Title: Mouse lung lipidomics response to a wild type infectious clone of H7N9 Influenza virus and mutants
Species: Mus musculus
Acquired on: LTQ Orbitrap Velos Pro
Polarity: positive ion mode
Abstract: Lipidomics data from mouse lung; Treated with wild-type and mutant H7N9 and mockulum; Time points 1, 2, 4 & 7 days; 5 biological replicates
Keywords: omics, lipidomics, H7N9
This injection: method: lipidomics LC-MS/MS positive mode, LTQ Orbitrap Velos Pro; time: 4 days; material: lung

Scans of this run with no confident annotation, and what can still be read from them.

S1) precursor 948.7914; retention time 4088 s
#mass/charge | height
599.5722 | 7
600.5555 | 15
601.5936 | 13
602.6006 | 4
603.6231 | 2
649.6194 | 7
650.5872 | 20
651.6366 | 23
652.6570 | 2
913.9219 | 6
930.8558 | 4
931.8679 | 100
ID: Ion formula probably C59H107NNaO6+. This ion alone may not settle the call. Much of the strong signal is not assigned to this ion.

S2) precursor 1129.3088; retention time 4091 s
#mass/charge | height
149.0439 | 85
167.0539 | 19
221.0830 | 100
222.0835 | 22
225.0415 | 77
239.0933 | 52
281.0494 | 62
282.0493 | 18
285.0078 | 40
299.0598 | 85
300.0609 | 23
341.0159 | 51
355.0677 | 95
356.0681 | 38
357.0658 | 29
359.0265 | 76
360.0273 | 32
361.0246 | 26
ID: Low-mass fragments fit 149.0439 C5H9O5+. No formula scored well. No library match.

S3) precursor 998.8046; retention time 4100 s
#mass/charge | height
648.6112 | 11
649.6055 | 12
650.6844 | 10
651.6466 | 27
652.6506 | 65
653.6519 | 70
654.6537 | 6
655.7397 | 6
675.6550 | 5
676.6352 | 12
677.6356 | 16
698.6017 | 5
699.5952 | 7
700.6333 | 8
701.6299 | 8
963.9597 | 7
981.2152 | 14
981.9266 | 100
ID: Ion formula probably C65H106NO6+. What was isolated is the M+2 isotope of that ion.

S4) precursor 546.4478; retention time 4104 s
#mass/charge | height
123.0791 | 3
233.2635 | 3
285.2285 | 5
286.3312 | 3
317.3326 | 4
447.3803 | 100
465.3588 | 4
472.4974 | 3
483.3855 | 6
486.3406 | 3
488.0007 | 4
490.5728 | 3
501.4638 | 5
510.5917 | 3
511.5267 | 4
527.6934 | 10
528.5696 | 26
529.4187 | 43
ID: Ion formula probably C34H60NO4+.
Assigned peaks: 447.3803 C29H51O3+ (loss of C5H9NO)

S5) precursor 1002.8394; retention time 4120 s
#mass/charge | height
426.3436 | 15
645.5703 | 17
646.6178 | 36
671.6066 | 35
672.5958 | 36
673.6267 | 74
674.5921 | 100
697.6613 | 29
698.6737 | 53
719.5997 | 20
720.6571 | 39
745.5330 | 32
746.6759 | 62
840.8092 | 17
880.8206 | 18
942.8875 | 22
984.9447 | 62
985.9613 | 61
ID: Ion formula probably C65H112NO6+. A better scan would help confirm this.

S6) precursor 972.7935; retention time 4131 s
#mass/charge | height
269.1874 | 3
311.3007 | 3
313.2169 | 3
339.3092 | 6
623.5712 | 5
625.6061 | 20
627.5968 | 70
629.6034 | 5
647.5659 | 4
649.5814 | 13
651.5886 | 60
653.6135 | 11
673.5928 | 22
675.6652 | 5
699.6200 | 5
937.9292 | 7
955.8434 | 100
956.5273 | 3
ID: Ion formula probably C63H106NO6+.

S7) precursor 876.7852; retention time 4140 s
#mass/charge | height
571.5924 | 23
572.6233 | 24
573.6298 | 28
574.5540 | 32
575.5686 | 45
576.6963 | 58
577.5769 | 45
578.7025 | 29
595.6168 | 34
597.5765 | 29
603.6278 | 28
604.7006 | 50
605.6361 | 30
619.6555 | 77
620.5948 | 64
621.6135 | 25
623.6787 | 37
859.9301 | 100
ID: Ion formula probably C55H104NO6+. What was isolated is the M+2 isotope of that ion.

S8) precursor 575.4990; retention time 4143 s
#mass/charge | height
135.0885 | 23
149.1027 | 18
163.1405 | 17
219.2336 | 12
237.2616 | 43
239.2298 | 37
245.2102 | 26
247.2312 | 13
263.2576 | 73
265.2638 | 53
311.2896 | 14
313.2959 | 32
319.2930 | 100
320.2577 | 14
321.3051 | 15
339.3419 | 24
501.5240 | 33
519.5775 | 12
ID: The ion is C37H67O4+. A better scan would help confirm this. Much of the strong signal is not assigned to this ion.

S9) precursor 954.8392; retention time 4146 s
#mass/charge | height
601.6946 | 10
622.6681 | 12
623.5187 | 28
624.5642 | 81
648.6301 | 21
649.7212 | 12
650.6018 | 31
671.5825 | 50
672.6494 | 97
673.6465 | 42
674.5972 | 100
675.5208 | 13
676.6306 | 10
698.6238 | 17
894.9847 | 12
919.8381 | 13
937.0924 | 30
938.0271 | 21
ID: Ion formula probably C61H112NO6+. A better scan would help confirm this.
Assigned peaks: 698.6238 C42H84NO6+; 673.6465 C45H85O3+; 672.6494 C41H86NO5+; 671.5825 C43H77NO4+•; 649.7212 C45H93O+

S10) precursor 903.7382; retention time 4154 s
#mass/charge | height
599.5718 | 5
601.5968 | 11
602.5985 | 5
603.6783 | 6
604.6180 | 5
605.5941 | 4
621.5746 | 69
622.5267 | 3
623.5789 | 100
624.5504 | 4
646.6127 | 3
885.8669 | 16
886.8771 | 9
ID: The ion is C57H100NaO6+. A better scan would help confirm this.

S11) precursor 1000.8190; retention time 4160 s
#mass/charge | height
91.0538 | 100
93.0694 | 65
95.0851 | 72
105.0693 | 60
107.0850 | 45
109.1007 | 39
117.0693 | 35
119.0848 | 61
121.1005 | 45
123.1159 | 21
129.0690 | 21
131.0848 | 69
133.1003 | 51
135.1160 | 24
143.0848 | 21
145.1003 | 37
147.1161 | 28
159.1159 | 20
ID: Low-mass fragments fit 159.1159 C12H15+, 147.1161 C11H15+, 145.1003 C11H13+, 143.0848 C11H11+, 135.1160 C10H15+, 133.1003 C10H13+, 131.0848 C10H11+, 129.0690 C10H9+, 123.1159 C9H15+, 121.1005 C9H13+, 119.0848 C9H11+, 117.0693 C9H9+, 109.1007 C8H13+, 107.0850 C8H11+, 105.0693 C8H9+, 95.0851 C7H11+, 93.0694 C7H9+, 91.0538 C7H7+. Often a marker: 91.0538 (benzyl or tropylium); isomers are possible. No formula scored well. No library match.

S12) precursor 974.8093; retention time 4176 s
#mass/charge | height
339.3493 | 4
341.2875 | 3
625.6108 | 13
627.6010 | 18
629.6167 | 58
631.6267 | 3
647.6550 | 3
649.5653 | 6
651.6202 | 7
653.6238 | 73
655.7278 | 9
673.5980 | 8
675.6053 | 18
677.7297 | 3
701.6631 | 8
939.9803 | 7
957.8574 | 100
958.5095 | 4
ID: Ion formula probably C63H108NO6+.

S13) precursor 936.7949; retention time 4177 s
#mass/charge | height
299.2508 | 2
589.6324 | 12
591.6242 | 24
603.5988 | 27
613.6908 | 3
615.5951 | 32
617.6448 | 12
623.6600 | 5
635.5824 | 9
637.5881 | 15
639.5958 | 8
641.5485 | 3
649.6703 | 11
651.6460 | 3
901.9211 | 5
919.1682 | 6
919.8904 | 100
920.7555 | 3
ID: Ion formula probably C60H106NO6+.

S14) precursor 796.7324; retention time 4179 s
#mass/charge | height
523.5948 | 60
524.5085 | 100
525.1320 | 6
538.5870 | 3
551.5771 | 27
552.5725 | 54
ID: Ion formula probably C49H98NO6+.

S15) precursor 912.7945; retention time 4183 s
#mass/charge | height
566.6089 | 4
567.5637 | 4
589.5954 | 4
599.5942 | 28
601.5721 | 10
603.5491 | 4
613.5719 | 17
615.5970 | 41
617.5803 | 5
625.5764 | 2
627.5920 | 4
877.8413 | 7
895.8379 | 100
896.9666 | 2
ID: Ion formula probably C58H106NO6+. Much of the strong signal is not assigned to this ion.

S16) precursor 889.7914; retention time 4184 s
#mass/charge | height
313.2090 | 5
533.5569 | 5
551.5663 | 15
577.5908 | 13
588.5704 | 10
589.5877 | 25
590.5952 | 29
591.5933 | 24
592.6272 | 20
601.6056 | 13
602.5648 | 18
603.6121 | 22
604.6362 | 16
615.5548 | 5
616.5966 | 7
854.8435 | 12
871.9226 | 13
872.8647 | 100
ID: The ion is C55H105N2O6+. This ion alone may not settle the call.

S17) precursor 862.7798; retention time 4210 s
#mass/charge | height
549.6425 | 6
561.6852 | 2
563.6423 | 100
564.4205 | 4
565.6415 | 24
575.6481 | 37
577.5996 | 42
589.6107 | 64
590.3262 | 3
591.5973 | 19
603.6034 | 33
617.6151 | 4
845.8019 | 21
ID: The ion is C54H104NO6+. A better scan would help confirm this.

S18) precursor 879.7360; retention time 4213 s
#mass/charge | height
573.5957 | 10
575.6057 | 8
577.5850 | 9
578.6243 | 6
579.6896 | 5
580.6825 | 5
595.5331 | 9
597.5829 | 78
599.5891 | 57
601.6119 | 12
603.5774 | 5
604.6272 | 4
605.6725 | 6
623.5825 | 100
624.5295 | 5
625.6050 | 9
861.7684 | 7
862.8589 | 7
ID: The ion is C55H100NaO6+. A better scan would help confirm this.

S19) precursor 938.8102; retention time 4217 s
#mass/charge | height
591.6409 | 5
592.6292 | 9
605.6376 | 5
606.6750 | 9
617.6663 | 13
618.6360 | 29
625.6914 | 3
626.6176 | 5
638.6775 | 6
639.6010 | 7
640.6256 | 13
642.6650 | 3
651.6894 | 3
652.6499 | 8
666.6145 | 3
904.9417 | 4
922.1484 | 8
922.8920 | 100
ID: Ion formula probably C60H108NO6+. Much of the strong signal is not assigned to this ion.

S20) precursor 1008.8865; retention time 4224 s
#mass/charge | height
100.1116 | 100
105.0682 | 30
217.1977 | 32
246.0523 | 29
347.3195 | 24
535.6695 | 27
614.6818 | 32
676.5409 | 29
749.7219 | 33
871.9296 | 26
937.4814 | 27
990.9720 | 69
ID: Ion formula probably C65H118NO6+.

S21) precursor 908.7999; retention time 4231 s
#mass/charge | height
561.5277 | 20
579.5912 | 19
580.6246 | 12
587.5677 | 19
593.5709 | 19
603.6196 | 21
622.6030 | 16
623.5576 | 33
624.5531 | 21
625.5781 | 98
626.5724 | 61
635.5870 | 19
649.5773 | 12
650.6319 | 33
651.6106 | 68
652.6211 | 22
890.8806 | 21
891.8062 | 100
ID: Ion formula probably C59H106NO5+. This ion alone may not settle the call.
Assigned peaks: 652.6211 C41H82NO4+; 650.6319 C46H82O+•; 649.5773 C44H75NO2+•; 625.5781 C42H75NO2+•; 624.5531 C38H74NO5+; 623.5576 C39H75O5+; 622.6030 C44H78O+•

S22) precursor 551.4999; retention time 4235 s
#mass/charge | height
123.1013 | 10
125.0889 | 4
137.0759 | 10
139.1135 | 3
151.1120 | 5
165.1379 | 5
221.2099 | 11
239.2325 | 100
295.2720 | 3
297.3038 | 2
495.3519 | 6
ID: The ion is C35H67O4+. A better scan would help confirm this.

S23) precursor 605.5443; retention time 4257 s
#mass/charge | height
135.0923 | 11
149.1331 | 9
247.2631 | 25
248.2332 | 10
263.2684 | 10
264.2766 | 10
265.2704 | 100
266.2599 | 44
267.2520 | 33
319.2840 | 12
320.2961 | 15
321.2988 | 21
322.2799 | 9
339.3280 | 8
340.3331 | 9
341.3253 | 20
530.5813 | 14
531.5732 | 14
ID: The ion is C39H73O4+. A better scan would help confirm this.

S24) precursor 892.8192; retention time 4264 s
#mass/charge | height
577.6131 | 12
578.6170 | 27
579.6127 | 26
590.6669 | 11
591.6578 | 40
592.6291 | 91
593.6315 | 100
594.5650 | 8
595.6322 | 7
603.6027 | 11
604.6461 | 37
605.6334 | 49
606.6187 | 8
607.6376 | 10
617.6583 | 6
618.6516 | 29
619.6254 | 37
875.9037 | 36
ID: The ion is C56H108NO6+. What was isolated is the M+2 isotope of that ion.

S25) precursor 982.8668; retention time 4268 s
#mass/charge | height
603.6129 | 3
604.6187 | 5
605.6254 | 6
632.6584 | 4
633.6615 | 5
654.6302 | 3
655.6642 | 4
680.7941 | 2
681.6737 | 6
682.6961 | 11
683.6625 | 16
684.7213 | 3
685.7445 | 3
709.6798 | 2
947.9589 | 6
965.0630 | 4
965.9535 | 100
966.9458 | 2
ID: Ion formula probably C63H114NO6+. What was isolated is the M+2 isotope of that ion.
